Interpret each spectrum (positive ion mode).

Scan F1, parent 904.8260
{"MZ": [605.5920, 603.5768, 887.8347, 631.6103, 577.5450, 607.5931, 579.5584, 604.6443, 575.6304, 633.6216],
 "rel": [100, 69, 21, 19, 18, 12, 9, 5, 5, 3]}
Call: Ion formula probably C57H110NO6+. tR 4271 s.

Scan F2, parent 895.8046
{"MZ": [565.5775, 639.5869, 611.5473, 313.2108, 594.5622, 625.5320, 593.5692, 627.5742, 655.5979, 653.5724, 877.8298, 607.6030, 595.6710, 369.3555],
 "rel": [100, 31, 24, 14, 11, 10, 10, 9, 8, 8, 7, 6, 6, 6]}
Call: The ion is C59H107O5+. This scan alone may not settle the call. tR 4272 s.

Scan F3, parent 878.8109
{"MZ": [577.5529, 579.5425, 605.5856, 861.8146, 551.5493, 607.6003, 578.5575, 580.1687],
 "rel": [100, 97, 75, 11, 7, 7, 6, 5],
 "ion": ["C38H73O3+", "", "C40H77O3+", "", "", "C40H79O3+", "", ""]}
Call: Ion formula probably C55H108NO6+. tR 4276 s.

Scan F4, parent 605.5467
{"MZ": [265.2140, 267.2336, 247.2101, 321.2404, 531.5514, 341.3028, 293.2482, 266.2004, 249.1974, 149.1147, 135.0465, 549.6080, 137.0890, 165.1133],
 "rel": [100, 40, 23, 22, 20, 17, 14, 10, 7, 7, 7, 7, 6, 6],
 "ion": ["C17H29O2+", "", "", "C20H33O3+", "", "C21H41O3+", "", "", "", "", "", "", "", ""]}
Call: Ion formula probably C39H73O4+. Estimated probability 0.80. tR 4283 s.

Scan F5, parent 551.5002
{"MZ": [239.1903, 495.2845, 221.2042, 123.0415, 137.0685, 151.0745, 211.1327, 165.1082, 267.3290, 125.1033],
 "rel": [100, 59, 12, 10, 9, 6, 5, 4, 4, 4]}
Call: The ion is C35H67O4+. This scan alone may not settle the call. tR 4286 s.

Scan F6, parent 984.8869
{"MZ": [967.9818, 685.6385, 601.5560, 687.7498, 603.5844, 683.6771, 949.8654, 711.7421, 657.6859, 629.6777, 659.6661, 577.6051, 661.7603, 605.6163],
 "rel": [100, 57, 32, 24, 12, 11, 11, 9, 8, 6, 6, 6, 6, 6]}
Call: Ion formula probably C63H118NO6+. This scan alone may not settle the call. tR 4291 s.

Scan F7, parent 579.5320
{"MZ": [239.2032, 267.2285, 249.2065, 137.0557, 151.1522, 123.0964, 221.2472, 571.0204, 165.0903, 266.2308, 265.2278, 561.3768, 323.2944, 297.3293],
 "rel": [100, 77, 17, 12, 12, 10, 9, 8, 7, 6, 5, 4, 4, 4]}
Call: The ion is C37H71O4+. This scan alone may not settle the call. tR 4297 s.

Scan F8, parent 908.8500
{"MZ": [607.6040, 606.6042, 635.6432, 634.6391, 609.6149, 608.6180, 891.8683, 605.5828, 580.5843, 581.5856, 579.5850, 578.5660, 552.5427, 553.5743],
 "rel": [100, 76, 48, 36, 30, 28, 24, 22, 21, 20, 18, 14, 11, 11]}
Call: Ion formula probably C57H112NO6+. The selected precursor is its M+2 isotope peak. tR 4299 s.

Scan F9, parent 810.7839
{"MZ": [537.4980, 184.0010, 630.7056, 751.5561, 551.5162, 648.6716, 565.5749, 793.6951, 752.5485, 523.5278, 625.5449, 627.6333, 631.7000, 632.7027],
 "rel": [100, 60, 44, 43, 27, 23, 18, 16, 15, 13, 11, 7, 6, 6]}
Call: Ion formula probably C51H104NO5+. This scan alone may not settle the call. Some main peaks are unassigned, so the spectrum may be mixed. tR 4308 s.

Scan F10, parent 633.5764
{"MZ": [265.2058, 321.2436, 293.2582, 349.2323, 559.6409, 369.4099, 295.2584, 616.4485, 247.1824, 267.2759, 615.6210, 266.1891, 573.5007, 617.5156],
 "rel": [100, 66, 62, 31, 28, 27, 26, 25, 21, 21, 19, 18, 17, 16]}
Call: Ion formula probably C41H77O4+. This scan alone may not settle the call. tR 4311 s.

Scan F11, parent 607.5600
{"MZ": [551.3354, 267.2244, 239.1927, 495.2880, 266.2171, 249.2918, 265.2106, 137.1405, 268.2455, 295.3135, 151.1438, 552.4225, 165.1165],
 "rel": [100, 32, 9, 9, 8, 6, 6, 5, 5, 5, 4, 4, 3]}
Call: Ion formula probably C39H75O4+. This scan alone may not settle the call. tR 4313 s.

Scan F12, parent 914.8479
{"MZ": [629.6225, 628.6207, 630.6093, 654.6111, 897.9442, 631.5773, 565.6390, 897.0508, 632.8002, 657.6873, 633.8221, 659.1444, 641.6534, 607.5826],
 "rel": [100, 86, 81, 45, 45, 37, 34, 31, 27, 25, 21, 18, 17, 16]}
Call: Ion formula probably C59H112NO5+. tR 4319 s.

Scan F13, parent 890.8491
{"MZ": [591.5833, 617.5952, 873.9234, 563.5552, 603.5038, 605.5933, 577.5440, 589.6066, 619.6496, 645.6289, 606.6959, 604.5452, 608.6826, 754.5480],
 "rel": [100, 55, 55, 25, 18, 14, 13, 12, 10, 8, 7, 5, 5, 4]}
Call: Ion formula probably C57H112NO5+. This scan alone may not settle the call. tR 4326 s.

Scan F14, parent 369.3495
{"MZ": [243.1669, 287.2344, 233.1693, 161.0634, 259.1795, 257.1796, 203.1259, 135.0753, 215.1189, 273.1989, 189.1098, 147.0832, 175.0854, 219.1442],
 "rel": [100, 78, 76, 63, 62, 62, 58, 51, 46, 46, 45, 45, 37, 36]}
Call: The ion is C27H45+. This scan alone may not settle the call. Some main peaks are unassigned, so the spectrum may be mixed. tR 4328 s.

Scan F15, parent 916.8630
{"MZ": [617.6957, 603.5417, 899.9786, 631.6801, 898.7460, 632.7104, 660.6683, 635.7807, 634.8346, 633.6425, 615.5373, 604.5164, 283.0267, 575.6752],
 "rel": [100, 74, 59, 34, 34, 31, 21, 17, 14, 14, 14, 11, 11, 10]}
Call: Ion formula probably C59H114NO5+. tR 4329 s.

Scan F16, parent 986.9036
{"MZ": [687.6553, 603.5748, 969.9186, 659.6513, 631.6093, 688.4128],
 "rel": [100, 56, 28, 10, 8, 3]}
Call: The ion is C63H120NO6+. This scan alone may not settle the call. tR 4332 s.

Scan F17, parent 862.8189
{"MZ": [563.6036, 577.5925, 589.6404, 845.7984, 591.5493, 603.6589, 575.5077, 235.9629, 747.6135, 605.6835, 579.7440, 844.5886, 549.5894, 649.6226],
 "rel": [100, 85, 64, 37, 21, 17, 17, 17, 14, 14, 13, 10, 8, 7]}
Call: Ion formula probably C55H108NO5+. This scan alone may not settle the call. tR 4334 s.

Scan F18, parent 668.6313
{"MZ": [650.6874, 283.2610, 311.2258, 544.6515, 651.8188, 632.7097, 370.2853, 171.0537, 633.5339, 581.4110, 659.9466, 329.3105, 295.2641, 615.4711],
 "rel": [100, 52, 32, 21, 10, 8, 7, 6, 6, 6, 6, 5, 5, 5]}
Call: Ion formula probably C45H82NO2+. This scan alone may not settle the call. Some main peaks are unassigned, so the spectrum may be mixed. tR 4335 s.

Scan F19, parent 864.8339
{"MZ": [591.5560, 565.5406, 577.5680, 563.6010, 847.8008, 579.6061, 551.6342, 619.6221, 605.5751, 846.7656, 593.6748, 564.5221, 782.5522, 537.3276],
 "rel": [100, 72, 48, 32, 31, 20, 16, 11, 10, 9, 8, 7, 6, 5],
 "ion": ["", "", "", "", "", "C39H79O2+", "", "", "", "", "", "", "", ""]}
Call: Ion formula probably C55H110NO5+. Estimated probability 0.55. tR 4339 s.

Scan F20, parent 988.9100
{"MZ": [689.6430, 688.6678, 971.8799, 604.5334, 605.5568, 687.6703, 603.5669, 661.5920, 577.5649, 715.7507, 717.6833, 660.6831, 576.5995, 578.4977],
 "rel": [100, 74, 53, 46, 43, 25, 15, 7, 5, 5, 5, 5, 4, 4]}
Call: Ion formula probably C63H120NO6+. The selected precursor is its M+2 isotope peak. Estimated probability 0.87. tR 4343 s.

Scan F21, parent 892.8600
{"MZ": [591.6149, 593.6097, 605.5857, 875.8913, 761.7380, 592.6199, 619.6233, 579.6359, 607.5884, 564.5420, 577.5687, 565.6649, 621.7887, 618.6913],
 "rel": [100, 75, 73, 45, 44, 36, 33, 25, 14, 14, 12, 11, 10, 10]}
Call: Ion formula probably C57H114NO5+. This scan alone may not settle the call. tR 4346 s.

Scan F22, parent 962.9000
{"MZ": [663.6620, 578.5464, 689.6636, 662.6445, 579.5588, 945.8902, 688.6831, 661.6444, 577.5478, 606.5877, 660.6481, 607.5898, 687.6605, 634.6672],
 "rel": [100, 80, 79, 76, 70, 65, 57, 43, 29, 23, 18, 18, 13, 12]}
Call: Ion formula probably C61H118NO6+. The selected precursor is its M+2 isotope peak. tR 4348 s.

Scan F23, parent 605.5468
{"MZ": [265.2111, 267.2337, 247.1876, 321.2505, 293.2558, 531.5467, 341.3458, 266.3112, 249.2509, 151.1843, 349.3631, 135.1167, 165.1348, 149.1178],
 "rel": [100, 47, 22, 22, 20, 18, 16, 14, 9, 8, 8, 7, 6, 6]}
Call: Ion formula probably C39H73O4+. tR 4350 s.

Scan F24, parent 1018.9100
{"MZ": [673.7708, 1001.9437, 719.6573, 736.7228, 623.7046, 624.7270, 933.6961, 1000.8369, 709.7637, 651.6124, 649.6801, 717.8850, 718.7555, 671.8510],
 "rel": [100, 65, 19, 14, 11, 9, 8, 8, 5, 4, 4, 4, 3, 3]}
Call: Ion formula probably C67H120NO5+. Another ion of the same compound would help confirm this. tR 4352 s.

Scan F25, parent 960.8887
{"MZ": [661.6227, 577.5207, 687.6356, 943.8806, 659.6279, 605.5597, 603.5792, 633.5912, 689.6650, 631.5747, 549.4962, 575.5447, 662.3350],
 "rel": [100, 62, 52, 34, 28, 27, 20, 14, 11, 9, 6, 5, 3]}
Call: Ion formula probably C61H118NO6+. tR 4358 s.

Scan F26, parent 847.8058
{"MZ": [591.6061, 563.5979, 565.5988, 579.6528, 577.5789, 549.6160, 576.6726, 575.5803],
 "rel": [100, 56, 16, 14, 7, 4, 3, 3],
 "ion": ["C40H79O2+", "", "", "", "", "", "", ""]}
Call: Ion formula probably C55H107O5+. tR 4362 s.

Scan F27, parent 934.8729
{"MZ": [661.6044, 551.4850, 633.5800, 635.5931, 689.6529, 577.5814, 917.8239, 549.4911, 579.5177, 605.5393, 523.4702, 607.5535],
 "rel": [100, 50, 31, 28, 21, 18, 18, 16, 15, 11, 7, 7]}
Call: The ion is C59H116NO6+. tR 4367 s.

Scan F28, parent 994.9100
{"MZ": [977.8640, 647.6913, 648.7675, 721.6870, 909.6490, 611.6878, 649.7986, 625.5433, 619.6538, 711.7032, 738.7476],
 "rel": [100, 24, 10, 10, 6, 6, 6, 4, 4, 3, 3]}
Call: Ion formula probably C65H120NO5+. Another ion of the same compound would help confirm this. Some main peaks are unassigned, so the spectrum may be mixed. tR 4369 s.

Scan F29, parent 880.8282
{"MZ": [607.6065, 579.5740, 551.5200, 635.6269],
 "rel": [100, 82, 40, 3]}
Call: The ion is C55H110NO6+. This scan alone may not settle the call. tR 4372 s.

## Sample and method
Sample origin: Homo sapiens
Mass spectrometer: LTQ Orbitrap Velos
Preparation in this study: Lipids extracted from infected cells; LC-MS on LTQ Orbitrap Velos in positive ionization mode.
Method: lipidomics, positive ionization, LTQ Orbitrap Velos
Dose: MOI 5
Material: cells
Strain: 2B4
Time: 36 h post-infection
Treatment: mock infection
Study: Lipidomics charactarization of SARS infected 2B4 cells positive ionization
Keywords: proteomics
